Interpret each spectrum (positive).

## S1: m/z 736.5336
strong (>30%): 736.534 [C40H75NNaO9+ (precursor)]
weak (<5%): 185.044 [C8H9O5+] 203.057 [C11H9NO3+•] 482.311 483.305 554.517 [C34H68NO4+] 572.526 [C34H70NO5+] 733.531
-> Tentatively the lipid HexCer 34:2;O3 (C40H75NO9, [M+Na]+). Observed at 689 s.

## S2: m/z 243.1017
strong (>30%): 131.049 [C9H7O+] 189.055 [C11H9O3+ loss of C4H6] 243.102 [C15H15O3+ (precursor)]
medium (5-30%): 115.056 119.047 145.065 [C10H9O+ loss of C5H6O2] 159.041 173.059 [C11H9O2+ loss of C4H6O] 175.042 183.083 187.039 [C11H7O3+ loss of C4H8] 190.056 197.057 201.056 203.070 [C12H11O3+ loss of C3H4] 211.077 227.063 229.085
-> Composition C15H15O3+; not identified further. A better scan would help confirm this. Observed at 689 s.
Candidates for C15H16O4 [M+H-H2O]+, with the chance of each: 0.13 Auraptenol, C=C(C)C(O)Cc1c(OC)ccc2ccc(=O)oc12; 0.05 Micromarin F, COc1ccc2ccc(=O)oc2c1CC=C(C)CO; 0.82 not listed

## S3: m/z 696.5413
strong (>30%): 262.254 [C18H32N+] 573.486 [C37H65O4+] 696.540 [C40H74NO8+ (precursor)]
medium (5-30%): 107.087 250.249 263.255 272.262 467.377 504.488 516.477 [C34H62NO2+] 517.479 534.496 574.492
weak (<5%): 133.102 [C10H13+] 252.139 [C17H18NO+] 262.204 313.277 518.485
-> Likely the lipid HexCer 34:3;O2 (C40H73NO8, [M+H]+). Observed at 689 s.

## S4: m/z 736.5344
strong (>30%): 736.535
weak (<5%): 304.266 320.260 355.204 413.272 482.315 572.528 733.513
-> Tentative composition C40H75NNaO9+. A better scan would help confirm this. Observed at 690 s.

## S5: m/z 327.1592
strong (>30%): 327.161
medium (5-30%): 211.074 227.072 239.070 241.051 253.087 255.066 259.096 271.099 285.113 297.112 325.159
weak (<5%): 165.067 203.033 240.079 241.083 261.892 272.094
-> Mass differences fit C3H6 to 285.113, C5H8 to 259.096. Observed at 692 s.

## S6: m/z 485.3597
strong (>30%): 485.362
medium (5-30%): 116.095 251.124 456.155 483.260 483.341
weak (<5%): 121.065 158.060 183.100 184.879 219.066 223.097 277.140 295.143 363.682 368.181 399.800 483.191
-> Tentative composition C29H50NaO4+. Another ion of the same compound would help confirm this. Observed at 694 s.

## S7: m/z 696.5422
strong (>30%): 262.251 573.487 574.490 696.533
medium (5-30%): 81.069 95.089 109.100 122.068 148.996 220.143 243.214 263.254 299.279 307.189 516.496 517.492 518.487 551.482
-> Composition C40H74NO8+; not identified further. A better scan would help confirm this. Observed at 694 s.

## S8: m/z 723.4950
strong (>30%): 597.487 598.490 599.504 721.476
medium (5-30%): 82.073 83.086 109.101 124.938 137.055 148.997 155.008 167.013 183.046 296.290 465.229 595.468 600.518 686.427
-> Tentative composition C41H72O8P+. Observed at 694 s.

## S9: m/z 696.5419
strong (>30%): 573.488 [C37H65O4+]
medium (5-30%): 81.070 [C6H9+] 85.102 149.133 [C11H17+] 167.109 262.255 279.880 309.136 317.252 337.163 467.376 517.478 [C38H61+] 534.494 574.496 [C37H66O4+•] 575.394 693.327 693.468 696.546 [C40H74NO8+ (precursor)]
-> Tentative composition C40H74NO8+. Observed at 695 s.

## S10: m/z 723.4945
strong (>30%): 148.999 597.488 598.488 599.496 721.480
medium (5-30%): 95.088 121.100 123.115 165.131 175.146 261.217 263.235 335.257 [C21H35O3+] 337.278 573.480 595.479 600.505 723.490 [C41H72O8P+ (precursor)]
-> Likely formula C41H71O8P ([M+H]+, ion C41H72O8P+). Class: Glycerophospholipids. A better scan would help confirm this. Observed at 695 s.
Candidates for C41H71O8P [M+H]+, with the chance of each: 0.12 CCC=CCC=CCC=CCCCCCCCC(=O)OC(COC(=O)CCCCCCCC=CCC=CCCCCC)COP(=O)(O)OCC; 0.11 CCC=CCC=CCC=CCC=CCCCCCCC(=O)OC(COC(=O)CCCCCCCC=CCCCCCC)COP(=O)(O)OCC; 0.05 CCC=CCC=CCC=CCC=CCCCCCCCCC(=O)OC(COC(=O)CCCCCCCC=CCCCC)COP(=O)(O)OCC; 0.04 CCC=CCC=CCC=CCCCCCCCCCC(=O)OC(COC(=O)CCCCCCCC=CCC=CCCC)COP(=O)(O)OCC; 0.04 CCC=CCC=CCC=CCCCCCC(=O)OC(COC(=O)CCCCCCCCCC=CCC=CCCCCC)COP(=O)(O)OCC; 0.64 not listed

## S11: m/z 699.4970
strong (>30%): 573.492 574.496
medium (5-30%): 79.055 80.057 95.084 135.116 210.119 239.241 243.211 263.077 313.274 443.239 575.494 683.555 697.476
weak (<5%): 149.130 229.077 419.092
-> Composition C39H72O8P+; not identified further. Observed at 696 s.

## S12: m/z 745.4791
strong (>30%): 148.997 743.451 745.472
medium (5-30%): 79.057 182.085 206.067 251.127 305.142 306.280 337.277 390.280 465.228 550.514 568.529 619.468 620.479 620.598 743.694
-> No confident match or formula. Observed at 696 s.

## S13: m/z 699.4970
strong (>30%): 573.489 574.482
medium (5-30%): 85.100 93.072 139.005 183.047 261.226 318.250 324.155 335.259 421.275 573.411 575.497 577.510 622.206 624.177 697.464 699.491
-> Likely CCCCCC=CCC=CCCCCCCCC(=O)OC(COC(=O)CCCCCCCC=CCCCCCC)COP(=O)(O)OCC or a close isomer (C39H71O8P, [M+H]+). Observed at 697 s.

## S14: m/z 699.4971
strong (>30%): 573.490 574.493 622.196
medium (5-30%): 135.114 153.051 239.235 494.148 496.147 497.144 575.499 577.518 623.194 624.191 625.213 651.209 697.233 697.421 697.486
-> Likely CCC=CCC=CCC=CCCCCCCCC(=O)OC(COC(=O)CCCCCCCCCCCCCCC)COP(=O)(O)OCC or a close isomer (C39H71O8P, [M+H]+). Observed at 698 s.

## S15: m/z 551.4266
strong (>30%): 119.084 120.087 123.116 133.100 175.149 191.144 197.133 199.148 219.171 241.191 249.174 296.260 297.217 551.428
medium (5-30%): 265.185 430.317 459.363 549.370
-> Composition C40H55O+; not identified further. A better scan would help confirm this. Observed at 698 s.

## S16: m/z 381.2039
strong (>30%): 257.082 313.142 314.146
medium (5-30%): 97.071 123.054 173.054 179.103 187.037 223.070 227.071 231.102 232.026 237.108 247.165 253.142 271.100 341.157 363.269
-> Tentative composition C22H30NaO4+. Observed at 699 s.

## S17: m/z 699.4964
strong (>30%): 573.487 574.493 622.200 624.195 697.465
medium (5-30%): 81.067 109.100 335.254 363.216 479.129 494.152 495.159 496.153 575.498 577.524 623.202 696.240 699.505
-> Likely CCCCCC=CCC=CCCCCCCCC(=O)OC(COC(=O)CCCCCCCC=CCCCCCC)COP(=O)(O)OCC or a close isomer (C39H71O8P, [M+H]+). Observed at 699 s.

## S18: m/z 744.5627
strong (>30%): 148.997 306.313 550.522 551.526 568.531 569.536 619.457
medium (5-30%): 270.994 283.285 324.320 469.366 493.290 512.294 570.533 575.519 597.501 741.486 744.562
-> Composition C41H78NO10+; not identified further. A better scan would help confirm this. Observed at 700 s.

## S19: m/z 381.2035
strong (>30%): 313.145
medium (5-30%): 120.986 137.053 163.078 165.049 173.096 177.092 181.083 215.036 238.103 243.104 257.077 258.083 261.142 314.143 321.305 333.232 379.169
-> Tentative composition C22H30NaO4+. Observed at 700 s.

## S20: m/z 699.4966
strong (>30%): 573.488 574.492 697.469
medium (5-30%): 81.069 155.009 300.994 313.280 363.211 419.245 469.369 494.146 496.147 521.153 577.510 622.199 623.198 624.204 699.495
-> Likely CCC=CCC=CCC=CCCCCCCCC(=O)OC(COC(=O)CCCCCCCCCCCCCCC)COP(=O)(O)OCC or a close isomer (C39H71O8P, [M+H]+). Observed at 701 s.

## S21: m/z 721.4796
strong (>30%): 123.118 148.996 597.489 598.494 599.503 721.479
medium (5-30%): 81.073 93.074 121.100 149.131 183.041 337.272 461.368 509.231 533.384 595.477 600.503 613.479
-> Tentative composition C39H71NaO8P+. Another ion of the same compound would help confirm this. Observed at 702 s.

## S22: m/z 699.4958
strong (>30%): 573.491 [C37H65O4+] 574.496 [C37H66O4+•]
medium (5-30%): 111.117 [C8H15+] 121.100 [C9H13+] 123.119 148.999 [C4H6O4P+] 210.088 261.219 262.235 313.061 313.273 [C19H37O3+] 419.248 494.149 575.502 [C37H67O4+] 577.525 697.407 697.472 699.500 [C39H72O8P+ (precursor)]
-> Likely CCCCCC=CCC=CCCCCCCCC(=O)OC(COC(=O)CCCCCCCC=CCCCCCC)COP(=O)(O)OCC or a close isomer (C39H71O8P, [M+H]+). Class: Glycerophospholipids. Observed at 702 s.
Candidates for C39H71O8P [M+H]+, with the chance of each: 0.20 CCC=CCC=CCC=CCCCCCCCC(=O)OC(COC(=O)CCCCCCCCCCCCCCC)COP(=O)(O)OCC; 0.18 CCC=CCC=CCC=CCCCCCCCCCC(=O)OC(COC(=O)CCCCCCCCCCCCC)COP(=O)(O)OCC; 0.05 CCCCC=CCC=CCCCCCCCC(=O)OC(COC(=O)CCCCCCCC=CCCCCCCC)COP(=O)(O)OCC; 0.05 CCCCCC=CCC=CCCCCCCCC(=O)OC(COC(=O)CCCCCCCC=CCCCCCC)COP(=O)(O)OCC; 0.04 CCCCC=CCCCCCCCC(=O)OCC(COP(=O)(O)OCC)OC(=O)CCCCCCCCCC=CCC=CCCCCC; 0.48 not listed

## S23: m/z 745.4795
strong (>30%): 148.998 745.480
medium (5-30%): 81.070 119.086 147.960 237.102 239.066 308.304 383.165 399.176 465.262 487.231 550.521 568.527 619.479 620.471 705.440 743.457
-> Tentative composition C41H71NaO8P+. Another ion of the same compound would help confirm this. Observed at 702 s.

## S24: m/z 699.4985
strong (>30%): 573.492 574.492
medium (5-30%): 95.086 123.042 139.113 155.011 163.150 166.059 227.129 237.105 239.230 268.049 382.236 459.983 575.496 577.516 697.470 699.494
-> Composition C39H72O8P+; not identified further. A better scan would help confirm this. Observed at 703 s.

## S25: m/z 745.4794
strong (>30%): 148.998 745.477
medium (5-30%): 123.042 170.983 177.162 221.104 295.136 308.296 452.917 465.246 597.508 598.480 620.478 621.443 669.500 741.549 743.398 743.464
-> Tentative composition C41H71NaO8P+. Another ion of the same compound would help confirm this. Observed at 703 s.

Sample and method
Source: Citrus sinensis
Mass spectrometer: maXis 4G
Preparation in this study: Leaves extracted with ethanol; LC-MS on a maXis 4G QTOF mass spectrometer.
Material: leaf
Extract: ethanol
Method: maXis 4G LC-MS
Title: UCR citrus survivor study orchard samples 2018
